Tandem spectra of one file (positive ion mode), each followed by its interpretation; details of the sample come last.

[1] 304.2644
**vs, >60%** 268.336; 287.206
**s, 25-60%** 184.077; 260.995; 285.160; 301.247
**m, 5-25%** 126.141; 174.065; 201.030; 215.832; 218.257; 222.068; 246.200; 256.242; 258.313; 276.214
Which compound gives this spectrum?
The ion is C18H35NNaO+. This ion alone may not settle the call. Much of the strong signal is not assigned to this ion. RT 2115 s.

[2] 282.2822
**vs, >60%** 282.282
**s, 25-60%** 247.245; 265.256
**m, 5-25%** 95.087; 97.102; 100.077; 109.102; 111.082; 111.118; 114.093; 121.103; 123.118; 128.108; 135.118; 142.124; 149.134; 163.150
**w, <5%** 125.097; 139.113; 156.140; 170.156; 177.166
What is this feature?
A weak lead: FA 18:1 amide, C18H35NO, [M+H]+. Confidence 0.53. RT 2074 s.
Peak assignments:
  282.282 C18H36NO+ precursor
  265.256 C18H33O+
  247.245 C18H31+
  170.156 C10H20NO+
  156.140 C9H18NO+
  149.134 C11H17+
  142.124 C8H16NO+
  139.113 C9H15O+
  135.118 C10H15+
  128.108 C7H14NO+
  125.097 C8H13O+
  123.118 C9H15+
  121.103 C9H13+
  114.093 C6H12NO+
  111.118 C8H15+
  111.082 C7H11O+
  109.102 C8H13+
  100.077 C5H10NO+
  97.102 C7H13+
  95.087 C7H11+

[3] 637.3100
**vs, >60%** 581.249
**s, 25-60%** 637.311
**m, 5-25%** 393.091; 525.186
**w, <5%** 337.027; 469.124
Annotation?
Tentative formulas, best first: C29H49O15+ (score 0.30, explains 100%). Losses from the precursor: C4H8 to 581.249. RT 1982 s.

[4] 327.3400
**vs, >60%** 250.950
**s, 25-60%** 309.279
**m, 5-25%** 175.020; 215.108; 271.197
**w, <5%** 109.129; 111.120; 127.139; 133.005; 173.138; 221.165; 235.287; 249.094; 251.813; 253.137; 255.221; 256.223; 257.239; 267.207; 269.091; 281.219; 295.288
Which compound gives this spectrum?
The ion is C20H43N2O+. This scan alone may not settle the call. Much of the strong signal is not assigned to this ion. RT 2127 s.

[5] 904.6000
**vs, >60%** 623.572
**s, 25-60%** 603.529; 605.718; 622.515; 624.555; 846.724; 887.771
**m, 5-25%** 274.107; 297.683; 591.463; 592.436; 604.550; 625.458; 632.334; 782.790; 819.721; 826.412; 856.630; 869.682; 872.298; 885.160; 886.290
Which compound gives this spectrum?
Ion formula probably C47H87NO13P+. Confidence 0.64. RT 2009 s.
Peak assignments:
  604.550 C35H75NO4P+
  592.436 C31H63NO7P+
  274.107 C8H21NO7P+

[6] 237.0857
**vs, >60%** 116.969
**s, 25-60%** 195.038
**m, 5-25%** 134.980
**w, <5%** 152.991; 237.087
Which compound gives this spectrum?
Reads as calcium adduct ion (CaC8H21O3S+). Confidence 0.93. RT 2075 s.

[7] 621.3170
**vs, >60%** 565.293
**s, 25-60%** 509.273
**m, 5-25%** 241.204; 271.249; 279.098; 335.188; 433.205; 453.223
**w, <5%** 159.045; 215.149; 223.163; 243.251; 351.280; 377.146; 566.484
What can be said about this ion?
C33H51O7P2+; most likely C33H50O7P2 as [M+H]+. No structure assigned. Class: Benzene and substituted derivatives. This scan alone may not settle the call. Confidence 0.89. RT 2074 s.
Peak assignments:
  565.293 C30H47O6P2+
Ranked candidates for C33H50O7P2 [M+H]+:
  CC(C)(C)c1ccc(OP2OCC3(CO2)COP(=O)(Oc2ccc(C(C)(C)C)cc2C(C)(C)C)OC3)c(C(C)(C)C)c1, p=29%
  CC(C)(C)c1ccc(OP2(=O)OCC3(CO2)COP(=O)(c2ccc(C(C)(C)C)cc2C(C)(C)C)OC3)c(C(C)(C)C)c1 (in silico), p=3%
  none of these, p=68%

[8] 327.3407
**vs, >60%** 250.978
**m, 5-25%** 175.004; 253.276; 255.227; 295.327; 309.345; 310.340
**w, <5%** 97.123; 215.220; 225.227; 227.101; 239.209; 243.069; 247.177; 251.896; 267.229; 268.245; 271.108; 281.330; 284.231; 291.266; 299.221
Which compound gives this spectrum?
The ion is C20H43N2O+. This scan alone may not settle the call. Much of the strong signal is not assigned to this ion. RT 2060 s.

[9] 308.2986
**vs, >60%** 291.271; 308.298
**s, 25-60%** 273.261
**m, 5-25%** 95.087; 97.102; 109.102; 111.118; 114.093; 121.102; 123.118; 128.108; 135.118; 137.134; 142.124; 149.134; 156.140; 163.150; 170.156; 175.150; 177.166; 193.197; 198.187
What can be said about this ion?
Probably FA 20:2 amide, C20H37NO, as [M+H]+. Confidence 0.88. RT 2031 s.
Peak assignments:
  308.298 C20H38NO+ precursor
  291.271 C20H35O+
  273.261 C20H33+
  198.187 C12H24NO+
  193.197 C14H25+
  177.166 C13H21+
  170.156 C10H20NO+
  163.150 C12H19+
  156.140 C9H18NO+
  149.134 C11H17+
  142.124 C8H16NO+
  137.134 C10H17+
  135.118 C10H15+
  128.108 C7H14NO+
  123.118 C9H15+
  121.102 C9H13+
  114.093 C6H12NO+
  111.118 C8H15+
  109.102 C8H13+
  97.102 C7H13+
  95.087 C7H11+

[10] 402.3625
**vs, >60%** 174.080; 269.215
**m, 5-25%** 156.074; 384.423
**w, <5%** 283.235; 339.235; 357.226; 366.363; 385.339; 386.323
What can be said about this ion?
The ion is C23H48NO4+. This scan alone may not settle the call. Much of the strong signal is not assigned to this ion. RT 2134 s.

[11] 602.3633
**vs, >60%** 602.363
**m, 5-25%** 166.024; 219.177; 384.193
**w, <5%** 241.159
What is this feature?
Tentatively Cn1c(=O)n(Cc2cc(C(C)(C)C)c(O)c(C(C)(C)C)c2)c(=O)n(Cc2cc(C(C)(C)C)c(O)c(C(C)(C)C)c2)c1=O or a related isomer (C34H49N3O5, [M+Na]+). Class: Benzene and substituted derivatives. Confidence 0.52. RT 2080 s.
Peak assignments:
  602.363 C34H49N3NaO5+ precursor
  219.177 C15H23O+
  166.024 C4H5N3NaO3+
Ranked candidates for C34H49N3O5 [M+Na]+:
  Cn1c(=O)n(Cc2cc(C(C)(C)C)c(O)c(C(C)(C)C)c2)c(=O)n(Cc2cc(C(C)(C)C)c(O)c(C(C)(C)C)c2)c1=O, p=46%
  none of these, p=54%

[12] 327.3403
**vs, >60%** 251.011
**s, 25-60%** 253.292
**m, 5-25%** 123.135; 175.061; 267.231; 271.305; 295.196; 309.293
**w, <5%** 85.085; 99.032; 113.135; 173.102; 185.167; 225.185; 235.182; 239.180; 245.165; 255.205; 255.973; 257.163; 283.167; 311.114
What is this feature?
The ion is C20H43N2O+. This scan alone may not settle the call. Much of the strong signal is not assigned to this ion. RT 1993 s.

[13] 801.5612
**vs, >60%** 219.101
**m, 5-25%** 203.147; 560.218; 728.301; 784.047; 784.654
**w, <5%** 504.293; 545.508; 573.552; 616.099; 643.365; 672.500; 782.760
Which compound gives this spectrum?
C48H73N4O6+; most likely C48H69N3O6 as [M+NH4]+. No structure assigned. This ion alone may not settle the call. Confidence 0.73. RT 2048 s.
Peak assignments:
  219.101 C8H15N2O5+

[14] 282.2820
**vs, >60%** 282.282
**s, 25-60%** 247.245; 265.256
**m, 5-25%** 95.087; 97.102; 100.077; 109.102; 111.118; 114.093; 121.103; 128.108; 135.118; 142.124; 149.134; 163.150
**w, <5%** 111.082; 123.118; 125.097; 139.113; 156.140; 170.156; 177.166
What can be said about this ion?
A weak lead: FA 18:1 amide, C18H35NO, [M+H]+. Confidence 0.53. RT 2006 s.
Peak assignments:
  282.282 C18H36NO+ precursor
  265.256 C18H33O+
  247.245 C18H31+
  170.156 C10H20NO+
  156.140 C9H18NO+
  149.134 C11H17+
  142.124 C8H16NO+
  139.113 C9H15O+
  135.118 C10H15+
  128.108 C7H14NO+
  125.097 C8H13O+
  123.118 C9H15+
  121.103 C9H13+
  114.093 C6H12NO+
  111.118 C8H15+
  111.082 C7H11O+
  109.102 C8H13+
  100.077 C5H10NO+
  97.102 C7H13+
  95.087 C7H11+

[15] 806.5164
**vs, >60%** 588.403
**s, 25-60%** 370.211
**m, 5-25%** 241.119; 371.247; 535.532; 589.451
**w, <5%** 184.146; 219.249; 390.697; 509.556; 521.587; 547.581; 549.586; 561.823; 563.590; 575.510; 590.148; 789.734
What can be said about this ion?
C48H69N3NaO6+; most likely C48H69N3O6 as [M+Na]+. No structure assigned. Class: Benzene and substituted derivatives. This scan alone may not settle the call. Confidence 0.75. RT 2023 s.
Ranked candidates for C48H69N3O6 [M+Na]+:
  Irganox 3114, CC(C)(C)c1cc(Cn2c(=O)n(Cc3cc(C(C)(C)C)c(O)c(C(C)(C)C)c3)c(=O)n(Cc3cc(C(C)(C)C)c(O)c(C(C)(C)C)c3)c2=O)cc(C(C)(C)C)c1O, p=30%
  none of these, p=70%

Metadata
Source: Mus musculus
Acquired on: LTQ Orbitrap Velos
Study design: Lipidomics of mouse dendritic cells infected with wild-type West Nile virus (NY strain), compared with mock-inoculated and untreated cells. Cells were sampled over a time course from 0 to 24 hours with two biological replicates per condition.
Preparation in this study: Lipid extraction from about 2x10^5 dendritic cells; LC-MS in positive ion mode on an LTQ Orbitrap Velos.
Time: 8 h
Method: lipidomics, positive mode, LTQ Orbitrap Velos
Material: dendritic cells
Treatment: mock inoculum
Study: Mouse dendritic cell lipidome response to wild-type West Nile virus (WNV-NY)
Tags: omics, proteomics, West Nile virus
Accession: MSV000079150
